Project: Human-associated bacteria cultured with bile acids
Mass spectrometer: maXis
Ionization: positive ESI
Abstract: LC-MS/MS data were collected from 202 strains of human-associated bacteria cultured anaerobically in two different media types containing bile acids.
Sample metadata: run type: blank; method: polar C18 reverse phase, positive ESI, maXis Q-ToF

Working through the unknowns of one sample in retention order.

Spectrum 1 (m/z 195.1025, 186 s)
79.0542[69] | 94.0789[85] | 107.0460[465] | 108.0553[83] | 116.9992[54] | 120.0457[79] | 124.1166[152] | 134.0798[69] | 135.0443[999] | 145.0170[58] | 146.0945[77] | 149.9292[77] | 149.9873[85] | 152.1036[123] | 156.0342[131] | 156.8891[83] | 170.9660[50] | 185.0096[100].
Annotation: Likely formula C11H14O3 ([M+H]+, ion C11H15O3+). A better scan would help confirm this. Confidence 0.85.
Peak formulas, by exact mass: 79.0542 = C6H7+; 135.0443 = C8H7O2+ loss of C3H8O

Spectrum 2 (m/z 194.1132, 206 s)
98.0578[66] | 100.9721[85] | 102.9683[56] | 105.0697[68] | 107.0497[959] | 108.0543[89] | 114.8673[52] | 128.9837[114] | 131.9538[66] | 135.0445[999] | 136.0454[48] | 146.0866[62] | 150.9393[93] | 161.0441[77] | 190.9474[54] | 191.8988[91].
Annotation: Not annotated.

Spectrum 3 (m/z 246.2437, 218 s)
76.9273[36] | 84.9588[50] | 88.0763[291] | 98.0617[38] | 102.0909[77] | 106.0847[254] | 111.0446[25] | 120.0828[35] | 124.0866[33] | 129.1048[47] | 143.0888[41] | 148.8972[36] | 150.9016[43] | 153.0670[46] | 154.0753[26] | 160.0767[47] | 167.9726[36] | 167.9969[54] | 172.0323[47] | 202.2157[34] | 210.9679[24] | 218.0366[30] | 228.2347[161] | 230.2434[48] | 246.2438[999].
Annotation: Ion formula C14H32NO2+; adduct and structure open.

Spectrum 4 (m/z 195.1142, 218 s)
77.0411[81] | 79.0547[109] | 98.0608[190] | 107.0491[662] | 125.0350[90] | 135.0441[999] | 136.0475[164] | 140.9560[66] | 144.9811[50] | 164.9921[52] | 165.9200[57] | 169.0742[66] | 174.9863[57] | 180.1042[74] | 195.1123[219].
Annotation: Ion formula probably C10H15N2O2+. A better scan would help confirm this. Confidence 0.74.
Peak formulas, by exact mass: 79.0547 = C6H7+; 98.0608 = C5H8NO+ loss of C5H7NO; 107.0491 = C7H7O+ loss of C3H8N2O; 125.0350 = C5H5N2O2+ loss of C5H10; 135.0441 = C8H7O2+ loss of C2H8N2; 195.1123 = precursor

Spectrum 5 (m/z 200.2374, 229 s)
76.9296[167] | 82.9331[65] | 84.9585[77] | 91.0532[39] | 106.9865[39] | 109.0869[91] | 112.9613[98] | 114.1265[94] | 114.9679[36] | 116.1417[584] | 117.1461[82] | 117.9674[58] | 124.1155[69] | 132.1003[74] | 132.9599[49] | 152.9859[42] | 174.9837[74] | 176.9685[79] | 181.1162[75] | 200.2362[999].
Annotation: Ion formula probably C13H30N+.

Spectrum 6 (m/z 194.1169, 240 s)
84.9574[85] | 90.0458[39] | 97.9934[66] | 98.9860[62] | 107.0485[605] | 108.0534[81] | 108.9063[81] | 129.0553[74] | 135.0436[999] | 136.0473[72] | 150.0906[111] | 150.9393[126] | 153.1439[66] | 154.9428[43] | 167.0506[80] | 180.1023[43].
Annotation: Ion formula C11H16NO2+; adduct and structure open. A better scan would help confirm this. Confidence 0.97.
Peak formulas, by exact mass: 107.0485 = C7H7O+ loss of C4H9NO; 135.0436 = C8H7O2+ loss of C3H9N; 150.0906 = C9H12NO+ loss of C2H4O; 180.1023 = C10H14NO2+ loss of CH2
Candidates for C11H16NO2 [M]+, with the chance of each: (4-carboxyphenyl)methyl-trimethylazanium, C[N+](C)(C)Cc1ccc(C(=O)O)cc1, p=30%; none of these, p=70%

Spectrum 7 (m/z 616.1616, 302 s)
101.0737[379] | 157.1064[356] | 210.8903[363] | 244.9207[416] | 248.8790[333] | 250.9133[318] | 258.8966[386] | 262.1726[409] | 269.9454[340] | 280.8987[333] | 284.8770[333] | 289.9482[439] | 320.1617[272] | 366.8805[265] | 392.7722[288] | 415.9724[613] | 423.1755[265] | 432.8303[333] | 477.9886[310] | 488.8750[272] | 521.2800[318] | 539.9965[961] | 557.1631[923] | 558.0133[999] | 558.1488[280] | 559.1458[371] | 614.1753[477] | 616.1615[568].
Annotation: Unknown.

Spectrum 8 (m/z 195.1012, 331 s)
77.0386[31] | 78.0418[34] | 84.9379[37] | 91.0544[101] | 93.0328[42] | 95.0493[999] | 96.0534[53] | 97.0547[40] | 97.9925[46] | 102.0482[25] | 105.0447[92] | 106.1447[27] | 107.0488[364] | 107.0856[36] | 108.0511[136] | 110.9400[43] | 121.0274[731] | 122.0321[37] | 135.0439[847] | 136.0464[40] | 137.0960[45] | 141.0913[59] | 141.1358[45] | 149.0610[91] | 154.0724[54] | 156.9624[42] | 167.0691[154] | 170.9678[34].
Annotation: Likely formula C11H14O3 ([M+H]+, ion C11H15O3+). A better scan would help confirm this. Confidence 0.79.
Peak formulas, by exact mass: 91.0544 = C7H7+; 93.0328 = C6H5O+; 95.0493 = C6H7O+; 107.0488 = C7H7O+ loss of C4H8O2; 135.0439 = C8H7O2+ loss of C3H8O; 137.0960 = C9H13O+ loss of C2H2O2; 141.0913 = C8H13O2+ loss of C3H2O
Candidates for C11H14O3 [M+H]+, with the chance of each: Butyl paraben, CCCCOC(=O)c1ccc(O)cc1, p=15%; Isobutyl 4-hydroxybenzoate, CC(C)COC(=O)c1ccc(O)cc1, p=5%; none of these, p=80%

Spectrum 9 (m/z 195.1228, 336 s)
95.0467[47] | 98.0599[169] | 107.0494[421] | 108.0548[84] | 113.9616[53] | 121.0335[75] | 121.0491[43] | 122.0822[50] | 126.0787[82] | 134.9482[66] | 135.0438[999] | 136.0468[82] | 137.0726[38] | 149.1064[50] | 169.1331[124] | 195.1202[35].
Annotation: Small ions: 149.1064 C9H13N2+.

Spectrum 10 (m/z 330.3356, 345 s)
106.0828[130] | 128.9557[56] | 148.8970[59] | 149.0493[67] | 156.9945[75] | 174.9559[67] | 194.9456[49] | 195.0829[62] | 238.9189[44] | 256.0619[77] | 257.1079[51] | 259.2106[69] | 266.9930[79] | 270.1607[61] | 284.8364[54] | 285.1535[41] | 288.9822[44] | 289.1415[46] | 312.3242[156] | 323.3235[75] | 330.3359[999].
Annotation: Ion formula C20H44NO2+; adduct and structure open. A better scan would help confirm this.

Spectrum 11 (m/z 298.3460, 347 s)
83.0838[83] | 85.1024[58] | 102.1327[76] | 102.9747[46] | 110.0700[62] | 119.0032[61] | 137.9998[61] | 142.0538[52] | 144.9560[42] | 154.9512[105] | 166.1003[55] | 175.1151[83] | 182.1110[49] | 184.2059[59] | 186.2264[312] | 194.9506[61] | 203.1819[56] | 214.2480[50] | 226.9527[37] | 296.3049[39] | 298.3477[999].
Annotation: Ion formula C20H44N+; adduct and structure open. A better scan would help confirm this.

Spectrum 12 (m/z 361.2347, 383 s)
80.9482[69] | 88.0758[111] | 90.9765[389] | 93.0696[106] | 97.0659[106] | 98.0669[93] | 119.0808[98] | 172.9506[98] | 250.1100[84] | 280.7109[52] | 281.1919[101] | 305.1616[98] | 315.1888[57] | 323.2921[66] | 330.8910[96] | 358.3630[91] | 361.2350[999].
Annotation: Ion formula probably C20H34NaO4+. A better scan would help confirm this.

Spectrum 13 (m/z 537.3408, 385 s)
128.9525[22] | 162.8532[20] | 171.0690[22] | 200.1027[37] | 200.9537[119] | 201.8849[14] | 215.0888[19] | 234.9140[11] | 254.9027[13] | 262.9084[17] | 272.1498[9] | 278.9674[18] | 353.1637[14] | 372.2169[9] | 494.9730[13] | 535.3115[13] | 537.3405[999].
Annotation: Ion formula probably C28H50NaO8+. A better scan would help confirm this.

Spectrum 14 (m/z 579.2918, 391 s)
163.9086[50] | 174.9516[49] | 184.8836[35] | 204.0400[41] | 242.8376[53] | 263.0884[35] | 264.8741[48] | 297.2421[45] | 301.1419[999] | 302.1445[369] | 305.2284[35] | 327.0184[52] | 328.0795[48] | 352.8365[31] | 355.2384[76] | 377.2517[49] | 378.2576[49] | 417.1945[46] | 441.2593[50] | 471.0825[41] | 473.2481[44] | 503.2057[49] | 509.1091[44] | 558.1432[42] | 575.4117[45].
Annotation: Ion formula probably C32H44NaO8+. A better scan would help confirm this. Confidence 0.81.
Peak formulas, by exact mass: 297.2421 = C18H33O3+; 377.2517 = C19H37O7+; 441.2593 = C25H38NaO5+; 473.2481 = C25H38NaO7+

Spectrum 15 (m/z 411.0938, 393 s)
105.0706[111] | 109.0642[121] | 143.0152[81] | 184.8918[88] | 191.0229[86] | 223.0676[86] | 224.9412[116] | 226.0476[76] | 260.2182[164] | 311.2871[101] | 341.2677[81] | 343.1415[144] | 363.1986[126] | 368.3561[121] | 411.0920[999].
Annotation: Ion formula probably C20H15F3N2NaO3+. Another ion of the same compound would help confirm this.
